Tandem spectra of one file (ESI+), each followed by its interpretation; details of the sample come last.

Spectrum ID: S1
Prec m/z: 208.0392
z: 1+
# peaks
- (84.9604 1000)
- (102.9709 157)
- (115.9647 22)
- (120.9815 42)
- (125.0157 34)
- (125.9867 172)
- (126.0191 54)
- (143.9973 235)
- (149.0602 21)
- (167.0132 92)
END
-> Likely calcium adduct ion: CaC7H10N3O2+. Observed at 355 s.

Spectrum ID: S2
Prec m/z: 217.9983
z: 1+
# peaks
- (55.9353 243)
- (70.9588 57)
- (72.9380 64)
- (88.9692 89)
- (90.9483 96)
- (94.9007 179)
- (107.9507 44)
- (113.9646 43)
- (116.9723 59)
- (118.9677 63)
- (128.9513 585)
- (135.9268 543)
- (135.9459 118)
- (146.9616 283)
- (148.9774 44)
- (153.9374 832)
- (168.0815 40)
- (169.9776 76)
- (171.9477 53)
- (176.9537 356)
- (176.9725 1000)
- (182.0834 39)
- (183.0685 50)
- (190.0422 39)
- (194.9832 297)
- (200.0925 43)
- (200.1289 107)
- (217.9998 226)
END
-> Reads as inorganic or metal-containing ion. Observed at 357 s.

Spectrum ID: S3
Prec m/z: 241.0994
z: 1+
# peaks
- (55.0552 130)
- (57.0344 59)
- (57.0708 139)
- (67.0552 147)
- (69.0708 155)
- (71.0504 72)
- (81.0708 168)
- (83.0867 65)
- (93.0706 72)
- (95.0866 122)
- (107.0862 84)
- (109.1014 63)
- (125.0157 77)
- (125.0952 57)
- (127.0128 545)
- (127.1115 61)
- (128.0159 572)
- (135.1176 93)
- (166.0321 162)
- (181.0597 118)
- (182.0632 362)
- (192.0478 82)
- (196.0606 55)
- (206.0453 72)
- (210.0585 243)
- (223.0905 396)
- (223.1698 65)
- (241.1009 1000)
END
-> Likely iron adduct ion: FeC10H21N2O+. This scan alone may not settle the call. Observed at 357 s.

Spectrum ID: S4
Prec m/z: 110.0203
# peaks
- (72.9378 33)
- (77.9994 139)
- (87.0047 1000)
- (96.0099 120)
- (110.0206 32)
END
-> Likely magnesium adduct ion: MgC2H4N3O+. This scan alone may not settle the call. Observed at 359 s.

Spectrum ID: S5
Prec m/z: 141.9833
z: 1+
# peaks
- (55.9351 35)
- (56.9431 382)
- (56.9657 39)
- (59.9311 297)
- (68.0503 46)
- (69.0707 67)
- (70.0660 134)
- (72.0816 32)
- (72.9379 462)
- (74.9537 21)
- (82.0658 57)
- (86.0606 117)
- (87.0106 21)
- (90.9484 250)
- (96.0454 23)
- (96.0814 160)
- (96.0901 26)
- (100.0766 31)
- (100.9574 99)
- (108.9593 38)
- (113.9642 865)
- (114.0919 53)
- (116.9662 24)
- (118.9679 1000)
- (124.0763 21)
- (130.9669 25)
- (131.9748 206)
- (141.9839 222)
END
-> Reads as inorganic or metal-containing ion. Observed at 360 s.

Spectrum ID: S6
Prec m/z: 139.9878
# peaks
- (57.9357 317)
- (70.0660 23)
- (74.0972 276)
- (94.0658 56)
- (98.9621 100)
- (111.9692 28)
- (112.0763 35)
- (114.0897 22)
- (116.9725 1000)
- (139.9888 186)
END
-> Reads as inorganic or metal-containing ion. Observed at 360 s.

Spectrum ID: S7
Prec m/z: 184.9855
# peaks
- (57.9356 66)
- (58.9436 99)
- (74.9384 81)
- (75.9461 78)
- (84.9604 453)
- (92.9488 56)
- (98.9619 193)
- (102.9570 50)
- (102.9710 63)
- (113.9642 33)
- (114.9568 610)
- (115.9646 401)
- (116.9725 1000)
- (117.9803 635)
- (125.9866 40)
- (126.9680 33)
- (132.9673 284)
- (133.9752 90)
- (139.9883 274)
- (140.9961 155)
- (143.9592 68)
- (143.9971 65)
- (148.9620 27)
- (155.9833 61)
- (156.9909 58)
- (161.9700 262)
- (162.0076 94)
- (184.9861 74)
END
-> Reads as inorganic or metal-containing ion. Observed at 360 s.

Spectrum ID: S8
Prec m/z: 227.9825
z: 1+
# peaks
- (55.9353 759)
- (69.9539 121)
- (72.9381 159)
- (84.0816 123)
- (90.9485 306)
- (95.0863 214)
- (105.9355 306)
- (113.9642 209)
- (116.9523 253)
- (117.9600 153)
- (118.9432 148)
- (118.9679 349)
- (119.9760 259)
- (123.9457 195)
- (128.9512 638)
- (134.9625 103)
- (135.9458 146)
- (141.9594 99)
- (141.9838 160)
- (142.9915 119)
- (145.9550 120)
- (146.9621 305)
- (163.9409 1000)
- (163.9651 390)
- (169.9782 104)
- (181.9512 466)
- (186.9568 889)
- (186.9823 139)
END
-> Reads as inorganic or metal-containing ion. Observed at 361 s.

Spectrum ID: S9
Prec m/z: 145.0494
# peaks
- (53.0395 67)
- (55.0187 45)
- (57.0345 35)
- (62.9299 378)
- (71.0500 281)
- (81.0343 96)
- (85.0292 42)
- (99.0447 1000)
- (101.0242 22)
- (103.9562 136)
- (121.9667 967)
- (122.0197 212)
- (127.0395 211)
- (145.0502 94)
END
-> Composition C6H9O4+; not identified further. Much of the strong signal is not assigned to this ion. Observed at 362 s.

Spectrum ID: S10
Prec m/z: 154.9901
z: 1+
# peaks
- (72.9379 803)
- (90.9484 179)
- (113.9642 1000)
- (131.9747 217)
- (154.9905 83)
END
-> Reads as inorganic or metal-containing ion. Observed at 362 s.

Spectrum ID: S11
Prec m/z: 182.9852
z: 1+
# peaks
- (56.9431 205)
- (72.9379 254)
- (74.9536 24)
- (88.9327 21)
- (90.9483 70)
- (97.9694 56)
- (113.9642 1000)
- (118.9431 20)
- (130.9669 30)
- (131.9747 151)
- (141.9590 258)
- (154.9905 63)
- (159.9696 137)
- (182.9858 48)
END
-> Reads as inorganic or metal-containing ion. Observed at 363 s.

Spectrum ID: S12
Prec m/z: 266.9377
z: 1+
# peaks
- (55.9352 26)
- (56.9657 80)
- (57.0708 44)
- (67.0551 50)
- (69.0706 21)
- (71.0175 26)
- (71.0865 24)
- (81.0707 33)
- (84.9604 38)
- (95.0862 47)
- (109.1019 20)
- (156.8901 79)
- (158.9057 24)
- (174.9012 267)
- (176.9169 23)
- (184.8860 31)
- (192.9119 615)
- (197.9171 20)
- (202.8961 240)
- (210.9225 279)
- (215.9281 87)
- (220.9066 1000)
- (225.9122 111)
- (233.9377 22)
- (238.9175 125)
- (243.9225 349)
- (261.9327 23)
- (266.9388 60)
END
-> Reads as inorganic or metal-containing ion. Observed at 363 s.

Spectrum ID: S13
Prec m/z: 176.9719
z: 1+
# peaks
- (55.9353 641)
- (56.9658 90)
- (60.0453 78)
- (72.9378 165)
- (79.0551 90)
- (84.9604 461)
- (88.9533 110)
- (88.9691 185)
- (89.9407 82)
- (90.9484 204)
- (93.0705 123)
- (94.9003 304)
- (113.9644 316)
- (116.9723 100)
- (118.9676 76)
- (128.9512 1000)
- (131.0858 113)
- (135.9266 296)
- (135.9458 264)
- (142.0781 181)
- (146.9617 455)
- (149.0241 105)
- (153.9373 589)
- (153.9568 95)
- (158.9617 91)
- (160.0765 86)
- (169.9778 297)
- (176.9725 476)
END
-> Reads as inorganic or metal-containing ion. Observed at 363 s.

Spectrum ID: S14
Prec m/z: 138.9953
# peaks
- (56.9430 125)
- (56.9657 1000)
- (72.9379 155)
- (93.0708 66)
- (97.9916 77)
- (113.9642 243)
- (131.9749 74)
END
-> Reads as inorganic or metal-containing ion. Observed at 363 s.

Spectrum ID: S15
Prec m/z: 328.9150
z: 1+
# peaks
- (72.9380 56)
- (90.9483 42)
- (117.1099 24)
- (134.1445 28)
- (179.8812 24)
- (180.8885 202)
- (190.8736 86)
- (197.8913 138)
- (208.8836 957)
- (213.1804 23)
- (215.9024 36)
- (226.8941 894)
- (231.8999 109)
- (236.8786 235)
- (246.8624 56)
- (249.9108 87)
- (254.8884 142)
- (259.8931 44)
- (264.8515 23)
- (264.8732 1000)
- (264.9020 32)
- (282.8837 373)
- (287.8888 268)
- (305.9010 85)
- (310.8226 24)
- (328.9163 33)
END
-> Reads as inorganic or metal-containing ion. Observed at 364 s.

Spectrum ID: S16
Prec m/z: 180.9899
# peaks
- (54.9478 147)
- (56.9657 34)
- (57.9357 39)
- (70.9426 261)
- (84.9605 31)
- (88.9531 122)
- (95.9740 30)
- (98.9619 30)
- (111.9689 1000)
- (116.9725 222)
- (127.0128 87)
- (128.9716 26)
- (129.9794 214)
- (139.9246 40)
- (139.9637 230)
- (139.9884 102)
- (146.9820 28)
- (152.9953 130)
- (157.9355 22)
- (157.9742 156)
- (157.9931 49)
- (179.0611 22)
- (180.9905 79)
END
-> Reads as inorganic or metal-containing ion. Observed at 365 s.

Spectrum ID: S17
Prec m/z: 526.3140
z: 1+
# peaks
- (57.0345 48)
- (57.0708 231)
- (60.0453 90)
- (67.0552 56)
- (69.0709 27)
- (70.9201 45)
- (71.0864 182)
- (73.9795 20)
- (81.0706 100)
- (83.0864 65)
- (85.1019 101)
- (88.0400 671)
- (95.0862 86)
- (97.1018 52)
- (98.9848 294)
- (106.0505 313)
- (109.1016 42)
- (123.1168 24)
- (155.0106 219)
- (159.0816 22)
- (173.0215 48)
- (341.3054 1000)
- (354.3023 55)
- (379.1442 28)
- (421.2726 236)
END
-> Composition C24H49NO9P+; not identified further. Class: Glycerophospholipids. Observed at 365 s.
Peak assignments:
- m/z 57.0345 C3H5O+
- m/z 57.0708 C4H9+
- m/z 60.0453 C2H6NO+
- m/z 67.0552 C5H7+
- m/z 71.0864 C5H11+
- m/z 81.0706 C6H9+
- m/z 83.0864 C6H11+
- m/z 85.1019 C6H13+
- m/z 88.0400 C3H6NO2+
- m/z 95.0862 C7H11+
- m/z 97.1018 C7H13+
- m/z 98.9848 H4O4P+
- m/z 106.0505 C3H8NO3+
- m/z 109.1016 C8H13+
- m/z 155.0106 C3H8O5P+
- m/z 173.0215 C3H10O6P+
- m/z 354.3023 C21H40NO3+ (C3H9O6P lost)
- m/z 421.2726 C21H42O6P+ (C3H7NO3 lost)

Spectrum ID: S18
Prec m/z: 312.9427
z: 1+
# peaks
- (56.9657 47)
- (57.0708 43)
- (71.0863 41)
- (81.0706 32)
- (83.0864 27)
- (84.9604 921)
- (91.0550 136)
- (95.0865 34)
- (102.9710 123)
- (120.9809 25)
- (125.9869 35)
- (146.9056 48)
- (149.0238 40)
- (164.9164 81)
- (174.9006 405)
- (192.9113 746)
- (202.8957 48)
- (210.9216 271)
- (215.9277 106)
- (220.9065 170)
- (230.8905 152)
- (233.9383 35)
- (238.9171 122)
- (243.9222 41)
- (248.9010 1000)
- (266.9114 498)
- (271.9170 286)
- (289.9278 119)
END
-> Reads as inorganic or metal-containing ion. Observed at 365 s.

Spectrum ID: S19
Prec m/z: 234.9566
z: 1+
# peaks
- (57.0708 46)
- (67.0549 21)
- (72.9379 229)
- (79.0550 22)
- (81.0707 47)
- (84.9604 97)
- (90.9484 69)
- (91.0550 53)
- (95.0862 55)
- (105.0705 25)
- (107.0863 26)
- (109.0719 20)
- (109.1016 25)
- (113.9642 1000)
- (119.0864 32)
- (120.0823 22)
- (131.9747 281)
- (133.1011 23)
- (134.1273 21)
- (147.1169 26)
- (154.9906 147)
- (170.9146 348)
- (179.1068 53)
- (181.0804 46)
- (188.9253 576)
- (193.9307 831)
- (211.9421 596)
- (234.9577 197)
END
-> Reads as inorganic or metal-containing ion. Observed at 365 s.

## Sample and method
Sample origin: Mus musculus
Acquired on: Q Exactive Plus
Preparation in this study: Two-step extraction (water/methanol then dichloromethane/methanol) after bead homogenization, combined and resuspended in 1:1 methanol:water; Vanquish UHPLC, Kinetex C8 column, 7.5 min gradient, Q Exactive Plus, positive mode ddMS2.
Health: healthy
Treatment: uninfected control
Extract: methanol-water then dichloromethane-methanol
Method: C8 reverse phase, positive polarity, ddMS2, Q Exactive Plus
Latitude and longitude as deposited: 35.19 N, 97.44 W
Material: plasma
Title: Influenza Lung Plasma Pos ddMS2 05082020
